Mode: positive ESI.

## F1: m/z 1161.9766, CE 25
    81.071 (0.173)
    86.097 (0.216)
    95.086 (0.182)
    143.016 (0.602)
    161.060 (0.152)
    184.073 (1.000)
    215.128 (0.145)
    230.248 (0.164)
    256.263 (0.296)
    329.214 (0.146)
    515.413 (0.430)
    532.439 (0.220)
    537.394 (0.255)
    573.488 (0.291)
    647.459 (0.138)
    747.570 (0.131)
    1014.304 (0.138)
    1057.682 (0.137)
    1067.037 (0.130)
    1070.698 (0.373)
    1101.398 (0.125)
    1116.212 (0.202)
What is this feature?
Small ions: 95.086 C7H11+, 86.097 C5H12N+, 81.071 C6H9+. No formula scored well. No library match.

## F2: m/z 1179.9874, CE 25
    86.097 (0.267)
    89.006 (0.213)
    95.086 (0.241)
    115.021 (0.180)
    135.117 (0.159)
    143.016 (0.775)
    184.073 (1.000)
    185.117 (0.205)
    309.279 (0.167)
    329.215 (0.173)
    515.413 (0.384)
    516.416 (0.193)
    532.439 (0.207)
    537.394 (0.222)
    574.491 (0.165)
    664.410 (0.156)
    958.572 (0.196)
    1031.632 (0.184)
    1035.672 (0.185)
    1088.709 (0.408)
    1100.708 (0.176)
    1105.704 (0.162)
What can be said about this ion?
Small ions: 95.086 C7H11+, 86.097 C5H12N+. No formula scored well. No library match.

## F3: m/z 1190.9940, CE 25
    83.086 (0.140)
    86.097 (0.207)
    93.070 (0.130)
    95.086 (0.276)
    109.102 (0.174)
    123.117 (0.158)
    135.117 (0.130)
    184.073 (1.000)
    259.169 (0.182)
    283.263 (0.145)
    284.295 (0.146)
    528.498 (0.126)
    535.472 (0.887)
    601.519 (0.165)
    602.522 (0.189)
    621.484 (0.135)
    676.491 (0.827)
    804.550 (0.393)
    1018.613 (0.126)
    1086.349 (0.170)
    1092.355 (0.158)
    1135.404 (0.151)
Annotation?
Small ions: 109.102 C8H13+, 95.086 C7H11+, 93.070 C7H9+, 86.097 C5H12N+, 83.086 C6H11+. No formula scored well. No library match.

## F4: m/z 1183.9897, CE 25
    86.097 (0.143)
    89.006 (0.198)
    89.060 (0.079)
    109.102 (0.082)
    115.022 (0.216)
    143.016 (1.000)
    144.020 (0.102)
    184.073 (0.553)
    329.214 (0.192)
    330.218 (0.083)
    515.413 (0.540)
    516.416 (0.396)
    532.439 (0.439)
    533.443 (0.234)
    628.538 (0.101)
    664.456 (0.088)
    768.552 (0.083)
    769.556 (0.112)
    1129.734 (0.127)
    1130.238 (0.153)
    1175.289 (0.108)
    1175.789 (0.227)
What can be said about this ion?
Small ions: 109.102 C8H13+, 89.060 C4H9O2+, 86.097 C5H12N+. No formula scored well. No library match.

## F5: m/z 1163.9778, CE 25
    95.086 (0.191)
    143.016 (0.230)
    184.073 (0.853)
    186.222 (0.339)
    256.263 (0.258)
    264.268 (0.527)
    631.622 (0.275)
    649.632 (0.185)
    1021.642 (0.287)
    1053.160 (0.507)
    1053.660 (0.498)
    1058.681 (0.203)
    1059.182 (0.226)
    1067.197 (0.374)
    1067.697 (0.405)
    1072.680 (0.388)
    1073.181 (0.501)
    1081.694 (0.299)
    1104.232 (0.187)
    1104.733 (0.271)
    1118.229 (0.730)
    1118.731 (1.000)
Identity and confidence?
Small ions: 95.086 C7H11+. No formula scored well. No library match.

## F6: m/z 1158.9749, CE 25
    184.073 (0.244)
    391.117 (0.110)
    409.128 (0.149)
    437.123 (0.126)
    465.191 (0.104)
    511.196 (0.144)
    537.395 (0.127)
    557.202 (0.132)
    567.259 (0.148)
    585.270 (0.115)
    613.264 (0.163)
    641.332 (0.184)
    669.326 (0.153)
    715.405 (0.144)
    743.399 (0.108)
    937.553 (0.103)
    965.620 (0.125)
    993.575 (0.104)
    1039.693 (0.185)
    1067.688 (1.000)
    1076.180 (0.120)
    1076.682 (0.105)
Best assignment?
No formula scored well. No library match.

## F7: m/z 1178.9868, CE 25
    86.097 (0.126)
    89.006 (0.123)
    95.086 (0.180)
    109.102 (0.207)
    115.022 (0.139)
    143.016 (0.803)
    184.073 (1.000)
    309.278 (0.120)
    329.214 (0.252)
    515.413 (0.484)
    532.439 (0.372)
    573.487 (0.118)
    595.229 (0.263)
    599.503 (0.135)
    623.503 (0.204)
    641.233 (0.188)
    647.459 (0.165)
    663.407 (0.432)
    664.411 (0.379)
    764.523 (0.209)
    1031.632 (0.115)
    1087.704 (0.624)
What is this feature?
Small ions: 109.102 C8H13+, 95.086 C7H11+, 86.097 C5H12N+. No formula scored well. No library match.

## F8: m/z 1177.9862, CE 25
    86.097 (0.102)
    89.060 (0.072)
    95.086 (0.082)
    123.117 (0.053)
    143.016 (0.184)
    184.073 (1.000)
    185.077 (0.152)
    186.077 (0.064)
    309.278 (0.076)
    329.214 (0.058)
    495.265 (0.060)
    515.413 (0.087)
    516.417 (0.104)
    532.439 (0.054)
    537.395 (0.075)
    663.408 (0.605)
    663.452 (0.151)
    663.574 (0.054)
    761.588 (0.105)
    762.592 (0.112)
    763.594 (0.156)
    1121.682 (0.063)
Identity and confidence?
Small ions: 95.086 C7H11+, 89.060 C4H9O2+, 86.097 C5H12N+. No formula scored well. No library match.

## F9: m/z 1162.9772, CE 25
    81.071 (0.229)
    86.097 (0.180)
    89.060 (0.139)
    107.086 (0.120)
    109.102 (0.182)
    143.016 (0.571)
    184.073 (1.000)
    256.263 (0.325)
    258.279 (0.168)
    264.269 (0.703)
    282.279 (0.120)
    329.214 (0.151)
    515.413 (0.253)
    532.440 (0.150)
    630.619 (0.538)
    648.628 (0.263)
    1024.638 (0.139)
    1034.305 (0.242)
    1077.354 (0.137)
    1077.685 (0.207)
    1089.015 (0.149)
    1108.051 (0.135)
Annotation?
Small ions: 109.102 C8H13+, 107.086 C8H11+, 89.060 C4H9O2+, 86.097 C5H12N+, 81.071 C6H9+. No formula scored well. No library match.

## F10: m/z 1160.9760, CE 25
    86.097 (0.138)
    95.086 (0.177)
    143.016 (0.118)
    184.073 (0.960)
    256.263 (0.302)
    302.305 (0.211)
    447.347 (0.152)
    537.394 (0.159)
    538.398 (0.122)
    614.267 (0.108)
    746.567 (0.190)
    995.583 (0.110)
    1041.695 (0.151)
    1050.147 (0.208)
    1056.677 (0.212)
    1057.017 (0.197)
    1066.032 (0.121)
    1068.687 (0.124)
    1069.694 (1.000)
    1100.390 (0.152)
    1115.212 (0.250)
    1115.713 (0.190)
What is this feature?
Small ions: 95.086 C7H11+, 86.097 C5H12N+. No formula scored well. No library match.

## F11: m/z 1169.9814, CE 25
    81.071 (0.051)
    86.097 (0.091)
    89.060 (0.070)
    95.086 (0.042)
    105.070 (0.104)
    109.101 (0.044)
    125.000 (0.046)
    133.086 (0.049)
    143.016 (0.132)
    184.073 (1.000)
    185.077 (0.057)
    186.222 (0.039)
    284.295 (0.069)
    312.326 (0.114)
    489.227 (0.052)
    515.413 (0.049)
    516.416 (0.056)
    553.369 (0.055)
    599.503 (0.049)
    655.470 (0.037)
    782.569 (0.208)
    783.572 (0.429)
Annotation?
Small ions: 105.070 C8H9+, 89.060 C4H9O2+, 86.097 C5H12N+, 81.071 C6H9+. No formula scored well. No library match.

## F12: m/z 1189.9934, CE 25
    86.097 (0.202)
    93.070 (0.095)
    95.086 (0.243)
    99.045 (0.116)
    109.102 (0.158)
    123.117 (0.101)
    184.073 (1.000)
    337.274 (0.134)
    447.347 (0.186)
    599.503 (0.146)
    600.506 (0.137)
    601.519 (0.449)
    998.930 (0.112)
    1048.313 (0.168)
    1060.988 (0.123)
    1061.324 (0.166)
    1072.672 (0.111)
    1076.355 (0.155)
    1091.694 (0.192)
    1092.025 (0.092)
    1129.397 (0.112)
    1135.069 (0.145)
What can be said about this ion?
Small ions: 109.102 C8H13+, 99.045 C5H7O2+, 95.086 C7H11+, 93.070 C7H9+, 86.097 C5H12N+. No formula scored well. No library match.

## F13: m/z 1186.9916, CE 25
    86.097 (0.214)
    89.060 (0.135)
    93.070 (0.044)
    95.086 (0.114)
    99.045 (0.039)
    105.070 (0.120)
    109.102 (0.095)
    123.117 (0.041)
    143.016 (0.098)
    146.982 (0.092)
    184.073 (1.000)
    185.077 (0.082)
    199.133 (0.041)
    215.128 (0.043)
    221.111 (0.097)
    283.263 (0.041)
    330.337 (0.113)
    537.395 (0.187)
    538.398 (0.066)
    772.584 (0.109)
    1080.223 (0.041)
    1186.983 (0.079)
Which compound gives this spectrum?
Small ions: 109.102 C8H13+, 105.070 C8H9+, 95.086 C7H11+, 89.060 C4H9O2+, 86.097 C5H12N+. No formula scored well. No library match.

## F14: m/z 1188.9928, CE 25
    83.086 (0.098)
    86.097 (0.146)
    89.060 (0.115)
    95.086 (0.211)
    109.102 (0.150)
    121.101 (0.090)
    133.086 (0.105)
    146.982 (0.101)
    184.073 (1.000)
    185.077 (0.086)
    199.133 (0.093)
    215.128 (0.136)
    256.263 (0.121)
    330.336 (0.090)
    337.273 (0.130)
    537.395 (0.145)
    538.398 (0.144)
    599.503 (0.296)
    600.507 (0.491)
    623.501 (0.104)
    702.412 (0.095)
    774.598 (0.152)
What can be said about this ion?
Small ions: 109.102 C8H13+, 95.086 C7H11+, 89.060 C4H9O2+, 86.097 C5H12N+, 83.086 C6H11+. No formula scored well. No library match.

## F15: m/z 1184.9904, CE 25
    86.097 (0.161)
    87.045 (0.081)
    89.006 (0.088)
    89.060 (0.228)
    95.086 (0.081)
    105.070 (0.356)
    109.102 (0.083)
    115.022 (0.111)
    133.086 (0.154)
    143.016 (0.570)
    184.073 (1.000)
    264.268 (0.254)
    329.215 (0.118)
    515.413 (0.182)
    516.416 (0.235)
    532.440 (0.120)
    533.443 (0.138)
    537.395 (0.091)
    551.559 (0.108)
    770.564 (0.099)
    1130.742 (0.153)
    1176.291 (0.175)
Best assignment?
Small ions: 109.102 C8H13+, 105.070 C8H9+, 95.086 C7H11+, 89.060 C4H9O2+, 87.045 C4H7O2+, 86.097 C5H12N+. No formula scored well. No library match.

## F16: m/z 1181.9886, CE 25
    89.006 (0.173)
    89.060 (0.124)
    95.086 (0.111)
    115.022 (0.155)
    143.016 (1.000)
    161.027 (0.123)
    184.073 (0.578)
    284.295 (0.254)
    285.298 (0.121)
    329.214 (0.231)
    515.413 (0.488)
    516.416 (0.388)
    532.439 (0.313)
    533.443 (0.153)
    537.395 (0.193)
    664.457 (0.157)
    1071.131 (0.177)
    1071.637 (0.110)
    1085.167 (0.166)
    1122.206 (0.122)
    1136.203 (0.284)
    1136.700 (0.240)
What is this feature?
Small ions: 95.086 C7H11+, 89.060 C4H9O2+. No formula scored well. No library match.

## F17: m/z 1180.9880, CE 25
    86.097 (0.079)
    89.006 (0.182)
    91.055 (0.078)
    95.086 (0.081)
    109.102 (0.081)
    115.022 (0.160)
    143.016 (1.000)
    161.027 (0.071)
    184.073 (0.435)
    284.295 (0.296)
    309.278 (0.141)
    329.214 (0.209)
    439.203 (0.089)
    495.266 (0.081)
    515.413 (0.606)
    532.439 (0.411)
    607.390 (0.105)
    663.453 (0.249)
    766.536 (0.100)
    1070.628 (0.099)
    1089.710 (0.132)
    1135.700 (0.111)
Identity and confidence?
Small ions: 109.102 C8H13+, 95.086 C7H11+, 91.055 C7H7+, 86.097 C5H12N+. No formula scored well. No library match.

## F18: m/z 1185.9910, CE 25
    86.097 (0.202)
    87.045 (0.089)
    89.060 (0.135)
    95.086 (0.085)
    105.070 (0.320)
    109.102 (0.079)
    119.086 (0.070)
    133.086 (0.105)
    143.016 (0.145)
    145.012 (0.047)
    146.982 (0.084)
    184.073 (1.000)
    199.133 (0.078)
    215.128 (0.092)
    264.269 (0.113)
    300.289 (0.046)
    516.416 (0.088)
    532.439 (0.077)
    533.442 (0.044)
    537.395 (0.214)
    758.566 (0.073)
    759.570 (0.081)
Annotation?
Small ions: 109.102 C8H13+, 105.070 C8H9+, 95.086 C7H11+, 89.060 C4H9O2+, 87.045 C4H7O2+, 86.097 C5H12N+. No formula scored well. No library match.

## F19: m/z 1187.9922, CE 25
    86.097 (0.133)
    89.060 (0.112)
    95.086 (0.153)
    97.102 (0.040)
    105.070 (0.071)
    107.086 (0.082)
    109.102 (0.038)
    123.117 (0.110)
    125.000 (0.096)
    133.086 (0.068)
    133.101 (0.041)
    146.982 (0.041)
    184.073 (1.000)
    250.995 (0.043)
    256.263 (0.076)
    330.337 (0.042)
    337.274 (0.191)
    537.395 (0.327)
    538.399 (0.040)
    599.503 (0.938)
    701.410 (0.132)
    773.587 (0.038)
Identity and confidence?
Small ions: 107.086 C8H11+, 105.070 C8H9+, 95.086 C7H11+, 89.060 C4H9O2+, 86.097 C5H12N+. No formula scored well. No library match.

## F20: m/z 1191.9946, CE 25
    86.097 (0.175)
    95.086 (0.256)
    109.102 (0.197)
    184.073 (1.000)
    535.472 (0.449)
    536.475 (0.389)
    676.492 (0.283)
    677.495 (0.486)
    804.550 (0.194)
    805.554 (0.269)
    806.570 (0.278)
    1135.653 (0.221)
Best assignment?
Small ions: 109.102 C8H13+, 95.086 C7H11+, 86.097 C5H12N+. No formula scored well. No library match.

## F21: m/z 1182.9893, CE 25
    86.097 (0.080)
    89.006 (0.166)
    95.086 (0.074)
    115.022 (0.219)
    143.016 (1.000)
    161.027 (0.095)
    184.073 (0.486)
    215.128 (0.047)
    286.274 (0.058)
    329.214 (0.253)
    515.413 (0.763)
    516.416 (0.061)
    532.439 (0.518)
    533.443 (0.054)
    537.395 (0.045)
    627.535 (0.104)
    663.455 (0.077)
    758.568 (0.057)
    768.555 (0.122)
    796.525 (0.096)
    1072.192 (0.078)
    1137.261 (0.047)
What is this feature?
Small ions: 95.086 C7H11+, 86.097 C5H12N+. No formula scored well. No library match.

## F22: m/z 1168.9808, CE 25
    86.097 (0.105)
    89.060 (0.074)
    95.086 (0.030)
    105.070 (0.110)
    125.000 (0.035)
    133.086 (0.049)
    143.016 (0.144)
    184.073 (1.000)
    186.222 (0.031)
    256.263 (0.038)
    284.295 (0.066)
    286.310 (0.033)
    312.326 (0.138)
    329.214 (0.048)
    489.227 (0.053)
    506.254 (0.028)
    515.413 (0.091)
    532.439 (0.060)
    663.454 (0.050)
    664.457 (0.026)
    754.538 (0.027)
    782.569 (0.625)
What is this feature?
Small ions: 105.070 C8H9+, 89.060 C4H9O2+, 86.097 C5H12N+. No formula scored well. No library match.

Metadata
Source: Mus musculus
Mass spectrometer: Thermo Q Exactive Plus Orbitrap
Preparation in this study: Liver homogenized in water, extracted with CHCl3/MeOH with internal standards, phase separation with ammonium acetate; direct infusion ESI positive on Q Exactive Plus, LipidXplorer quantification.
Sample metadata: time: 12 weeks; material: liver; treatment: vehicle (PBS); chromatography: None (Direct infusion); condition: PBS
Dataset: Investigation of Hepatic Lipid Alterations Following and Nanoplastic-Ingestion
Repository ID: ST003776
